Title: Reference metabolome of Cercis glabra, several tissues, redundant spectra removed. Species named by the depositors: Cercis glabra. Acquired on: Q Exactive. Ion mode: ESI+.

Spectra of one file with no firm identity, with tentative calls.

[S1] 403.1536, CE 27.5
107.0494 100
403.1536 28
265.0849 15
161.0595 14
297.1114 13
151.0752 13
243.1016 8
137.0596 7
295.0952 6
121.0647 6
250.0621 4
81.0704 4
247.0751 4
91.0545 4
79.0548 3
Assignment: Tentative composition C25H23O5+. Confidence 0.81.
Peaks:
- 107.0494 = C7H7O+
- 121.0647 = C8H9O+
- 137.0596 = C8H9O2+
- 151.0752 = C9H11O2+
- 161.0595 = C10H9O2+
- 243.1016 = C15H15O3+
- 265.0849 = C17H13O3+
- 297.1114 = C18H17O4+
- 403.1536 = C25H23O5+ (precursor)

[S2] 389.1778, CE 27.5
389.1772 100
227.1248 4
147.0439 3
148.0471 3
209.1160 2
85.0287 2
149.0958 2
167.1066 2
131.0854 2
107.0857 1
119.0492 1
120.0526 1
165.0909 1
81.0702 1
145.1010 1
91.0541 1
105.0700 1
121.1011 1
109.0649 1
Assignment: Mass differences fit C6H10O5 to 227.1248, C6H12O6 to 209.1160. By mass alone: 145.1010 C11H13+, 131.0854 C10H11+, 121.1011 C9H13+, 109.0649 C7H9O+, 107.0857 C8H11+, 105.0700 C8H9+, 91.0541 C7H7+, 85.0287 C4H5O2+, 81.0702 C6H9+. Often a marker: 91.0541 (benzyl or tropylium); isomers are possible. No confident formula. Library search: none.

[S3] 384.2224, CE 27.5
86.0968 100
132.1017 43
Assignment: By mass alone: 86.0968 C5H12N+. Often a marker: 86.0968 (leucine or isoleucine immonium); isomers are possible. Ranked ion formulas (unconfirmed): C16H34NO9+ (94% of fragment height). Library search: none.

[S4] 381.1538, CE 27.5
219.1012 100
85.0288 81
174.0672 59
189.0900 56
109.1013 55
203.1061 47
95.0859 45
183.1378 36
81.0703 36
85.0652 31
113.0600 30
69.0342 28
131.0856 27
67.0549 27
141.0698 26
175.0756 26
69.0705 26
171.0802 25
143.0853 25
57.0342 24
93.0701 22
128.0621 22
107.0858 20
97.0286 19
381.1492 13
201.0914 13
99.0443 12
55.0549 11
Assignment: Tentative composition C19H25O8+. Confidence 0.76.
Peaks:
- 55.0549 = C4H7+
- 57.0342 = C3H5O+
- 67.0549 = C5H7+
- 69.0342 = C4H5O+
- 69.0705 = C5H9+
- 81.0703 = C6H9+
- 85.0288 = C4H5O2+
- 85.0652 = C5H9O+
- 93.0701 = C7H9+
- 95.0859 = C7H11+
- 97.0286 = C5H5O2+
- 99.0443 = C5H7O2+
- 107.0858 = C8H11+
- 109.1013 = C8H13+
- 113.0600 = C6H9O2+
- 128.0621 = C10H8+•
- 131.0856 = C10H11+
- 141.0698 = C11H9+
- 143.0853 = C11H11+
- 171.0802 = C12H11O+
- 174.0672 = C11H10O2+•
- 175.0756 = C11H11O2+
- 183.1378 = C11H19O2+
- 201.0914 = C13H13O2+
- 203.1061 = C13H15O2+
- 219.1012 = C13H15O3+

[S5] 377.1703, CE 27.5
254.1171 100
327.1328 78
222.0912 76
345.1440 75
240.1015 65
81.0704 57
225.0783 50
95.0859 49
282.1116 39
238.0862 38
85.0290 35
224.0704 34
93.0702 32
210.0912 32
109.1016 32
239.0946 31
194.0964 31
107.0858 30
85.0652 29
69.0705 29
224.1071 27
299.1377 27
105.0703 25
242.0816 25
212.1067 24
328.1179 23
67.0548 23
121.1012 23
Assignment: Ion C19H25N2O6+, likely [M+H]+ of C19H24N2O6; structure open. Confidence 0.82.
Peaks:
- 67.0548 = C5H7+
- 69.0705 = C5H9+
- 81.0704 = C6H9+
- 85.0290 = C4H5O2+
- 85.0652 = C5H9O+
- 93.0702 = C7H9+
- 95.0859 = C7H11+
- 105.0703 = C8H9+
- 107.0858 = C8H11+
- 109.1016 = C8H13+
- 121.1012 = C9H13+
- 194.0964 = C14H12N+
- 210.0912 = C14H12NO+
- 212.1067 = C14H14NO+
- 224.1071 = C15H14NO+
- 225.0783 = C14H11NO2+•
- 239.0946 = C15H13NO2+•
- 240.1015 = C15H14NO2+
- 242.0816 = C14H12NO3+
- 254.1171 = C16H16NO2+
- 282.1116 = C17H16NO3+ (loss of C2H9NO3)
- 299.1377 = C14H21NO6+•
- 327.1328 = C18H19N2O4+ (loss of CH6O2)
- 328.1179 = C18H18NO5+ (loss of CH7NO)
- 345.1440 = C18H21N2O5+ (loss of CH4O)

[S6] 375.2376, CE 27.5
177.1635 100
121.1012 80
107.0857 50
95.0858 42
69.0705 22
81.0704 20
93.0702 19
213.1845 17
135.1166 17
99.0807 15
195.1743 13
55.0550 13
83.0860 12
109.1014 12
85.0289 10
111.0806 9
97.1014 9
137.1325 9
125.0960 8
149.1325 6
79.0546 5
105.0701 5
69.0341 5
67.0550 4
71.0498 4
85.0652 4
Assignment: Tentatively Tsangane L 3-glucoside, CC1=C(CCC(C)O)C(C)(C)CC(OC2OC(CO)C(O)C(O)C2O)C1 or a related isomer (C19H34O7, [M+H]+). Confidence 0.62.
Structure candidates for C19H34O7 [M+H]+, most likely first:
- Tsangane L 3-glucoside, CC1=C(CCC(C)O)C(C)(C)CC(OC2OC(CO)C(O)C(O)C2O)C1 0.32
- CC1=C(CCC(C)OC2OC(CO)C(O)C(O)C2O)C(C)(C)CC(O)C1 0.12
- other 0.56
Peaks:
- 55.0550 = C4H7+
- 67.0550 = C5H7+
- 69.0341 = C4H5O+
- 69.0705 = C5H9+
- 79.0546 = C6H7+
- 81.0704 = C6H9+
- 83.0860 = C6H11+
- 85.0289 = C4H5O2+
- 93.0702 = C7H9+
- 95.0858 = C7H11+
- 97.1014 = C7H13+
- 99.0807 = C6H11O+
- 105.0701 = C8H9+
- 107.0857 = C8H11+
- 109.1014 = C8H13+
- 111.0806 = C7H11O+
- 121.1012 = C9H13+
- 125.0960 = C8H13O+
- 135.1166 = C10H15+
- 137.1325 = C10H17+
- 149.1325 = C11H17+
- 177.1635 = C13H21+
- 195.1743 = C13H23O+
- 213.1845 = C13H25O2+

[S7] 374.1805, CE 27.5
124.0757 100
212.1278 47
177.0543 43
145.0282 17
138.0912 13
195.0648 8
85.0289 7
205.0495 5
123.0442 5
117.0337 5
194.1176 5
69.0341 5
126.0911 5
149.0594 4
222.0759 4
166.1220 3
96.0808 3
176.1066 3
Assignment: Mass differences fit C6H10O5 to 212.1278. Ranked ion formulas (unconfirmed): C17H28NO8+ (94% of fragment height). The first would be C17H24O8 as [M+NH4]+. Under C17H28NO8+: fragments: 212.1278 C11H18NO3+, 205.0495 C11H9O4+, 195.0648 C10H11O4+, 194.1176 C11H16NO2+, 177.0543 C10H9O3+, 149.0594 C9H9O2+, 145.0282 C9H5O2+, 123.0442 C7H7O2+, 117.0337 C8H5O+, 85.0289 C4H5O2+, 69.0341 C4H5O+. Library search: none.

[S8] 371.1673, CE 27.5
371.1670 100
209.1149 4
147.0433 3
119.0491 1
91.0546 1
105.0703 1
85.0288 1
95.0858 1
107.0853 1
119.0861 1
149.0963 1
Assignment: Tentative composition C16H28NaO8+. Confidence 0.81.
Peaks:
- 85.0288 = C4H5O2+
- 91.0546 = C7H7+
- 95.0858 = C7H11+
- 105.0703 = C8H9+
- 107.0853 = C8H11+
- 119.0491 = C8H7O+
- 119.0861 = C9H11+
- 147.0433 = C9H7O2+
- 149.0963 = C10H13O+
- 209.1149 = C10H18NaO3+
- 371.1670 = C16H28NaO8+ (precursor)

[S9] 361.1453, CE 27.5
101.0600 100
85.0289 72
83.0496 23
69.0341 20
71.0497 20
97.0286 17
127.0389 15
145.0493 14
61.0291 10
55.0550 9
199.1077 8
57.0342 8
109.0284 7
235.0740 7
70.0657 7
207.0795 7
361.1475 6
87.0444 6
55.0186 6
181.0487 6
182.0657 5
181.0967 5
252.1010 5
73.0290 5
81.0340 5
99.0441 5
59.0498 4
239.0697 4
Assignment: By mass alone: 127.0389 C6H7O3+, 109.0284 C6H5O2+, 101.0600 C5H9O2+, 97.0286 C5H5O2+, 87.0444 C4H7O2+, 85.0289 C4H5O2+, 83.0496 C5H7O+, 71.0497 C4H7O+, 70.0657 C4H8N+, 69.0341 C4H5O+, 61.0291 C2H5O2+, 57.0342 C3H5O+, 55.0550 C4H7+, 55.0186 C3H3O+. No confident formula. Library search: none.

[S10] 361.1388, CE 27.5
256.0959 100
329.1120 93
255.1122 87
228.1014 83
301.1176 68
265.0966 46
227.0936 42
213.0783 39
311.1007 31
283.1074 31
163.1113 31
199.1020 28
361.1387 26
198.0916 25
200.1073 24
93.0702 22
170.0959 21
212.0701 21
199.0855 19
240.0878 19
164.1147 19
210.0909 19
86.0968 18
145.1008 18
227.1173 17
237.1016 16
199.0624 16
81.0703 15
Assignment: Ion C18H21N2O6+, likely [M+H]+ of C18H20N2O6; structure open. Confidence 0.84.
Peaks:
- 81.0703 = C6H9+
- 86.0968 = C5H12N+
- 93.0702 = C7H9+
- 145.1008 = C11H13+
- 163.1113 = C11H15O+
- 170.0959 = C12H12N+
- 198.0916 = C13H12NO+
- 199.0624 = C12H9NO2+•
- 200.1073 = C13H14NO+
- 210.0909 = C14H12NO+
- 212.0701 = C13H10NO2+
- 213.0783 = C13H11NO2+•
- 227.0936 = C14H13NO2+•
- 227.1173 = C14H15N2O+
- 228.1014 = C14H14NO2+
- 237.1016 = C15H13N2O+
- 240.0878 = C11H14NO5+
- 255.1122 = C15H15N2O2+
- 256.0959 = C15H14NO3+
- 265.0966 = C16H13N2O2+ (loss of C2H8O4)
- 283.1074 = C16H15N2O3+ (loss of C2H6O3)
- 301.1176 = C16H17N2O4+ (loss of C2H4O2)
- 329.1120 = C17H17N2O5+ (loss of CH4O)
- 361.1387 = C18H21N2O6+ (precursor)

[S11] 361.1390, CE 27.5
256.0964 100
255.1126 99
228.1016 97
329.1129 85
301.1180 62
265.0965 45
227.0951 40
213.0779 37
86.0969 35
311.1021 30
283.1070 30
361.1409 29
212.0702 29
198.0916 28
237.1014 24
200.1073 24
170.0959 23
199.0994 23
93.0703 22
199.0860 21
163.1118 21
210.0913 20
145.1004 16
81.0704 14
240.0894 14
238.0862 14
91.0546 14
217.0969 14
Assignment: Ion C18H21N2O6+, likely [M+H]+ of C18H20N2O6; structure open. Confidence 0.84.
Peaks:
- 81.0704 = C6H9+
- 86.0969 = C5H12N+
- 91.0546 = C7H7+
- 93.0703 = C7H9+
- 145.1004 = C11H13+
- 163.1118 = C11H15O+
- 170.0959 = C12H12N+
- 198.0916 = C13H12NO+
- 199.0860 = C12H11N2O+
- 199.0994 = C13H13NO+•
- 200.1073 = C13H14NO+
- 210.0913 = C14H12NO+
- 212.0702 = C13H10NO2+
- 213.0779 = C13H11NO2+•
- 217.0969 = C12H13N2O2+
- 227.0951 = C14H13NO2+•
- 228.1016 = C14H14NO2+
- 237.1014 = C15H13N2O+
- 238.0862 = C15H12NO2+
- 240.0894 = C14H12N2O2+•
- 255.1126 = C15H15N2O2+
- 256.0964 = C15H14NO3+
- 265.0965 = C16H13N2O2+ (loss of C2H8O4)
- 283.1070 = C16H15N2O3+ (loss of C2H6O3)
- 301.1180 = C16H17N2O4+ (loss of C2H4O2)
- 311.1021 = C17H15N2O4+ (loss of CH6O2)
- 329.1129 = C17H17N2O5+ (loss of CH4O)
- 361.1409 = C18H21N2O6+ (precursor)

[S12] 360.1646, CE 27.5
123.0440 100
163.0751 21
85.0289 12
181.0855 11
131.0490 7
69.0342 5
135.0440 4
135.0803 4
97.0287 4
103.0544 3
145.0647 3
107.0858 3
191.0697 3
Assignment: Tentatively CC(=O)CCc1ccc(OC2OC(CO)C(O)C(O)C2O)c(O)c1 or a related isomer (C16H22O8, [M+NH4]+). Confidence 0.50.
Structure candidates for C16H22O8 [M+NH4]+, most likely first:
- Myzodendrone, CC(=O)CCc1ccc(O)c(OC2OC(CO)C(O)C(O)C2O)c1 0.16
- CC(=O)CCc1ccc(OC2OC(CO)C(O)C(O)C2O)c(O)c1 0.08
- other 0.76
Peaks:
- 69.0342 = C4H5O+
- 85.0289 = C4H5O2+
- 123.0440 = C7H7O2+
- 131.0490 = C9H7O+
- 163.0751 = C10H11O2+
- 181.0855 = C10H13O3+

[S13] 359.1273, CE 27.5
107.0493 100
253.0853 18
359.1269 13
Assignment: Ranked ion formulas (unconfirmed): C23H19O4+ (100% of fragment height); C15H23N2O6S+ (100% of fragment height). Under C23H19O4+: fragment formulas: 253.0853 C16H13O3+, 107.0493 C7H7O+. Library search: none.

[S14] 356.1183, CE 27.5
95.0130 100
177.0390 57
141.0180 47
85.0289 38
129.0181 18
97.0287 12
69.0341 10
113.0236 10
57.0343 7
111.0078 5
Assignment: Tentatively ascorbyl glucoside, O=C1OC(C(O)CO)C(O)=C1OC1OC(CO)C(O)C(O)C1O or a related isomer (C12H18O11, [M+NH4]+). Confidence 0.67.
Structure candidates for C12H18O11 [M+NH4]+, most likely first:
- ascorbyl glucoside, O=C1OC(C(O)CO)C(O)=C1OC1OC(CO)C(O)C(O)C1O 0.67
- O=C1OC(C(O)CO)C(OC2OC(CO)C(O)C(O)C2O)C1=O 0.13
- other 0.20
Peaks:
- 57.0343 = C3H5O+
- 69.0341 = C4H5O+
- 85.0289 = C4H5O2+
- 95.0130 = C5H3O2+
- 97.0287 = C5H5O2+
- 111.0078 = C5H3O3+
- 113.0236 = C5H5O3+
- 129.0181 = C5H5O4+
- 141.0180 = C6H5O4+
- 177.0390 = C6H9O6+

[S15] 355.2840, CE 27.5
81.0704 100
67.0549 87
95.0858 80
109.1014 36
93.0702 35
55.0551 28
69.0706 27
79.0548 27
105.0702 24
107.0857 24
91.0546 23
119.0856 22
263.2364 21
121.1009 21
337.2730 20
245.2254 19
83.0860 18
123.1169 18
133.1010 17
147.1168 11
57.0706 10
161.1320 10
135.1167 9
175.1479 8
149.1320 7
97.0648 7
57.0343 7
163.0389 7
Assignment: Ion C21H39O4+, likely [M+H]+ of C21H38O4; structure open. Confidence 0.95.
Peaks:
- 55.0551 = C4H7+
- 57.0343 = C3H5O+
- 57.0706 = C4H9+
- 67.0549 = C5H7+
- 69.0706 = C5H9+
- 79.0548 = C6H7+
- 81.0704 = C6H9+
- 83.0860 = C6H11+
- 91.0546 = C7H7+
- 93.0702 = C7H9+
- 95.0858 = C7H11+
- 97.0648 = C6H9O+
- 105.0702 = C8H9+
- 107.0857 = C8H11+
- 109.1014 = C8H13+
- 119.0856 = C9H11+
- 121.1009 = C9H13+
- 123.1169 = C9H15+
- 133.1010 = C10H13+
- 135.1167 = C10H15+
- 147.1168 = C11H15+
- 149.1320 = C11H17+
- 161.1320 = C12H17+
- 175.1479 = C13H19+
- 263.2364 = C18H31O+ (loss of C3H8O3)
- 337.2730 = C21H37O3+ (loss of H2O)

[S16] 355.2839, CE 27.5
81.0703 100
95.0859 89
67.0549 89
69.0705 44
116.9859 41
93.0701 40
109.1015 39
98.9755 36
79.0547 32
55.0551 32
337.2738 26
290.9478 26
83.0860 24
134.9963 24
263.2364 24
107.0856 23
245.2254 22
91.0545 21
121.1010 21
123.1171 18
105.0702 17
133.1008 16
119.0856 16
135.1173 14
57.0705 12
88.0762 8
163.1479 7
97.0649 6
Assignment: Ion C21H39O4+, likely [M+H]+ of C21H38O4; structure open. Confidence 0.93.
Peaks:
- 55.0551 = C4H7+
- 57.0705 = C4H9+
- 67.0549 = C5H7+
- 69.0705 = C5H9+
- 79.0547 = C6H7+
- 81.0703 = C6H9+
- 83.0860 = C6H11+
- 91.0545 = C7H7+
- 93.0701 = C7H9+
- 95.0859 = C7H11+
- 97.0649 = C6H9O+
- 105.0702 = C8H9+
- 107.0856 = C8H11+
- 109.1015 = C8H13+
- 119.0856 = C9H11+
- 121.1010 = C9H13+
- 123.1171 = C9H15+
- 133.1008 = C10H13+
- 135.1173 = C10H15+
- 163.1479 = C12H19+
- 263.2364 = C18H31O+ (loss of C3H8O3)
- 337.2738 = C21H37O3+ (loss of H2O)

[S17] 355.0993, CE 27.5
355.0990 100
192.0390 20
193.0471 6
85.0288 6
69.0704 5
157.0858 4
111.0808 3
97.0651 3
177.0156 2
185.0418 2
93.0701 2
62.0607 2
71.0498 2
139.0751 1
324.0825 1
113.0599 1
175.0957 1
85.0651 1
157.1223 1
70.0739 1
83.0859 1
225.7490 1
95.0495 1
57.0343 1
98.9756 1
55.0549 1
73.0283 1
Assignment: Tentative composition C14H20NaO9+. Confidence 0.59.
Structure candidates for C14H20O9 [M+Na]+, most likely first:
- COc1ccc(O)c(OC2OC(CO)C(O)C(O)C2O)c1OC 0.14
- Koaburaside, COc1cc(OC2OC(CO)C(O)C(O)C2O)cc(OC)c1O 0.04
- COc1c(OC2OC(CO)C(O)C(O)C2O)ccc(CO)c1O 0.04
- other 0.78
Peaks:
- 69.0704 = C5H9+
- 71.0498 = C4H7O+
- 83.0859 = C6H11+
- 85.0288 = C4H5O2+
- 85.0651 = C5H9O+
- 93.0701 = C7H9+
- 95.0495 = C6H7O+
- 97.0651 = C6H9O+
- 111.0808 = C7H11O+
- 113.0599 = C6H9O2+
- 139.0751 = C8H11O2+
- 157.0858 = C8H13O3+
- 157.1223 = C9H17O2+
- 175.0957 = C8H15O4+
- 177.0156 = C7H6NaO4+
- 185.0418 = C6H10NaO5+
- 192.0390 = C8H9NaO4+•
- 193.0471 = C8H10NaO4+
- 355.0990 = C14H20NaO9+ (precursor)

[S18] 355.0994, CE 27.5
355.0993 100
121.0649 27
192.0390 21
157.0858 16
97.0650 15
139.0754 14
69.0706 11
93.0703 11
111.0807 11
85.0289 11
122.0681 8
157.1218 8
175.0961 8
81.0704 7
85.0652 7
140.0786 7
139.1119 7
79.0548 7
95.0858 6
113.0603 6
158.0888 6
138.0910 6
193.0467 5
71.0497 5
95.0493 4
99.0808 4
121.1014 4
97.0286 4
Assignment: Tentative composition C14H20NaO9+. The call may need more than this one scan. Confidence 0.53.
Peaks:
- 69.0706 = C5H9+
- 71.0497 = C4H7O+
- 79.0548 = C6H7+
- 81.0704 = C6H9+
- 85.0289 = C4H5O2+
- 85.0652 = C5H9O+
- 93.0703 = C7H9+
- 95.0493 = C6H7O+
- 95.0858 = C7H11+
- 97.0286 = C5H5O2+
- 97.0650 = C6H9O+
- 99.0808 = C6H11O+
- 111.0807 = C7H11O+
- 113.0603 = C6H9O2+
- 121.0649 = C8H9O+
- 121.1014 = C9H13+
- 139.0754 = C8H11O2+
- 139.1119 = C9H15O+
- 157.0858 = C8H13O3+
- 157.1218 = C9H17O2+
- 175.0961 = C8H15O4+
- 192.0390 = C8H9NaO4+•
- 193.0467 = C8H10NaO4+
- 355.0993 = C14H20NaO9+ (precursor)

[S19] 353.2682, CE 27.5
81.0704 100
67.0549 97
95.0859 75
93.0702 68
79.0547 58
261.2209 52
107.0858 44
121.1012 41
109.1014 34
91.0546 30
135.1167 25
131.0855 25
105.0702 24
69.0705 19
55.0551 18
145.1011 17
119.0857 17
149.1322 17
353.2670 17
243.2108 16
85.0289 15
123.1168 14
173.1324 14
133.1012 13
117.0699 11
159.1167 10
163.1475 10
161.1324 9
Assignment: A weak lead: MG 18:3, C21H36O4, [M+H]+. Confidence 0.57.
Peaks:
- 55.0551 = C4H7+
- 67.0549 = C5H7+
- 69.0705 = C5H9+
- 79.0547 = C6H7+
- 81.0704 = C6H9+
- 85.0289 = C4H5O2+
- 91.0546 = C7H7+
- 93.0702 = C7H9+
- 95.0859 = C7H11+
- 105.0702 = C8H9+
- 107.0858 = C8H11+
- 109.1014 = C8H13+
- 117.0699 = C9H9+
- 119.0857 = C9H11+
- 121.1012 = C9H13+
- 123.1168 = C9H15+
- 131.0855 = C10H11+
- 133.1012 = C10H13+
- 135.1167 = C10H15+
- 145.1011 = C11H13+
- 149.1322 = C11H17+
- 159.1167 = C12H15+
- 161.1324 = C12H17+
- 163.1475 = C12H19+
- 173.1324 = C13H17+
- 243.2108 = C18H27+
- 261.2209 = C18H29O+ (loss of C3H8O3)
- 353.2670 = C21H37O4+ (precursor)
